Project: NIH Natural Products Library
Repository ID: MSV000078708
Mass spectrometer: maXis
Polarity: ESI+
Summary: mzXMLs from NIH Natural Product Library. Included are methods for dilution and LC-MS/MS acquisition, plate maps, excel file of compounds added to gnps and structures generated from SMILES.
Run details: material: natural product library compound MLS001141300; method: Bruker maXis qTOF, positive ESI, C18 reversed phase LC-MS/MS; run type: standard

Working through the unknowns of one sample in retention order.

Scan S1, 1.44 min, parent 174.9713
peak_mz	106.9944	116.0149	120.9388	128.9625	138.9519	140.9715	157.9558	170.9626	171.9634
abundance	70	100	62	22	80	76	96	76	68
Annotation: Precursor loses 2 H2O to 138.9519, 3 H2O to 120.9388.

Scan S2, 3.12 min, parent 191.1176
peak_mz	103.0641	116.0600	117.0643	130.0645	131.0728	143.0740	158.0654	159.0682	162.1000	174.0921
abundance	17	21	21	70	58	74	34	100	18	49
assignment	-	-	-	C9H8N+	-	-	-	-	-	C11H12NO+
Annotation: C11H15N2O+; most likely C11H14N2O as [M+H]+. No structure assigned.
Possible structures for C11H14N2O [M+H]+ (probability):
0.25 5-methoxytryptamine, COc1ccc2[nH]cc(CCN)c2c1
0.10 6-Methoxytryptamine, COc1ccc2c(CCN)c[nH]c2c1
0.65 not listed

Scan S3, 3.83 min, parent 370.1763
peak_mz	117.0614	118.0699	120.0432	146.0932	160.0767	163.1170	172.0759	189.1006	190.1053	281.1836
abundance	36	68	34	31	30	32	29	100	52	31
assignment	-	-	C7H6NO+	C5H12N3O2+	C10H10NO+	-	C11H10NO+	-	-	-
Annotation: Best ion formula, uncertain: C20H24N3O4+. A better scan would help confirm this.
